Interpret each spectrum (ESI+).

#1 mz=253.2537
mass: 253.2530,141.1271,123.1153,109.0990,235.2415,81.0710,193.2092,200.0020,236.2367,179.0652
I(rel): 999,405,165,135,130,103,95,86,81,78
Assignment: Tentative composition C17H33O+. It comes off at 390 s.

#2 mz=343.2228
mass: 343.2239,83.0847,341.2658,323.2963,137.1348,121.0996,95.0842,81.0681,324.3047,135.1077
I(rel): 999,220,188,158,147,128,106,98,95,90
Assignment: Tentative composition C20H32NaO3+. A better scan would help confirm this. It comes off at 392 s.

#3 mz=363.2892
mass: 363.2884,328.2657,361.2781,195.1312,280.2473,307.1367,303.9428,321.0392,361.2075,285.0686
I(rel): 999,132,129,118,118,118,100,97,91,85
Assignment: Tentative composition C23H39O3+. This ion alone may not settle the call. It comes off at 392 s.

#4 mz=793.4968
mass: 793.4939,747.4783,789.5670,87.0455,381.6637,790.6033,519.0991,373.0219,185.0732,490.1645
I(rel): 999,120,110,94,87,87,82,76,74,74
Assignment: Ion formula C42H75NaO10P+; adduct and structure open. This ion alone may not settle the call. It comes off at 393 s.

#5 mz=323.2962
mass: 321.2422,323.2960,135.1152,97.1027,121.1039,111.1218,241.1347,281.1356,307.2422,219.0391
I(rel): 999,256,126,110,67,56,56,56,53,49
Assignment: Tentative composition C21H39O2+. A better scan would help confirm this. Much of the strong signal is not assigned to this ion. It comes off at 393 s.

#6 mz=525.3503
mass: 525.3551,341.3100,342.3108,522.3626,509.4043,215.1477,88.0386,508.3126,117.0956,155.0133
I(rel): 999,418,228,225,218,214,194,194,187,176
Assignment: By mass alone: 88.0386 C3H6NO2+. It comes off at 398 s.

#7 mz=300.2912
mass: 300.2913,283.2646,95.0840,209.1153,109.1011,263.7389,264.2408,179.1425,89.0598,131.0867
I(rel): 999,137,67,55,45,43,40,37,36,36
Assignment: Ion formula C18H38NO2+; adduct and structure open. It comes off at 399 s.

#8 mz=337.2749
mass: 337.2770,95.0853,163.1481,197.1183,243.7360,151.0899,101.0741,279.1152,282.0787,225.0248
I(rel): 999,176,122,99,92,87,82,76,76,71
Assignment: Tentative composition C21H37O3+. It comes off at 401 s.

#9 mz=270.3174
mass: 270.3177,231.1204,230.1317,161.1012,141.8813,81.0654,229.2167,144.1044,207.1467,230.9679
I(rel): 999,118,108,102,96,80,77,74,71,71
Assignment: Tentative composition C18H40N+. A better scan would help confirm this. It comes off at 403 s.

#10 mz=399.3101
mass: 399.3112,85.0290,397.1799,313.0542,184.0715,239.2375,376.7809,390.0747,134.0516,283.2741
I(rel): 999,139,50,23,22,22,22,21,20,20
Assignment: Tentative composition C21H44NaO5+. This ion alone may not settle the call. It comes off at 405 s.

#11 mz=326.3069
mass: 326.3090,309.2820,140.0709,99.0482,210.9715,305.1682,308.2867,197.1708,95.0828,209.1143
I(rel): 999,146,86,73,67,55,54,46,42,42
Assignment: Neutral losses: NH3 to 309.2820. It comes off at 408 s.

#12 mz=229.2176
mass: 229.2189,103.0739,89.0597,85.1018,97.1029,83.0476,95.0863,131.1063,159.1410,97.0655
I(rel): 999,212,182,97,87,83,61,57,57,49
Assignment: By mass alone: 89.0597 C4H9O2+, 85.1018 C6H13+. It comes off at 410 s.

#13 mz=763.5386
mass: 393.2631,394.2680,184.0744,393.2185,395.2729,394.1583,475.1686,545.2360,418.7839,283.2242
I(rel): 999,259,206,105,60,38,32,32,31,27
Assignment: Tentative composition C42H76NaO10+. (p = 0.56). It comes off at 412 s.

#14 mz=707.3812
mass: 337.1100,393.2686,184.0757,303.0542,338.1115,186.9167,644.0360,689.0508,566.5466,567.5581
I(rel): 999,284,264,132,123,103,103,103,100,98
label: -,-,C12H10NO+,-,-,-,-,-,-,-
Assignment: Tentative composition C42H51N4O6+. (p = 0.55). It comes off at 414 s.

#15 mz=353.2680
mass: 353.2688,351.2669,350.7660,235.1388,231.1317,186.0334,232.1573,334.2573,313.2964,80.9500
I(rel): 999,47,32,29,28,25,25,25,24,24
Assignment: Ion formula C21H37O4+; adduct and structure open. A better scan would help confirm this. It comes off at 417 s.

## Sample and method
Organism or sample type: Homo sapiens
MS platform: impact
Extract: ethanol-water (9:1)
Material: feces
Method: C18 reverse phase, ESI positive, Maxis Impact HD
Time: day 12
Clinical group: healthy
Dataset: Malawi Legume Study
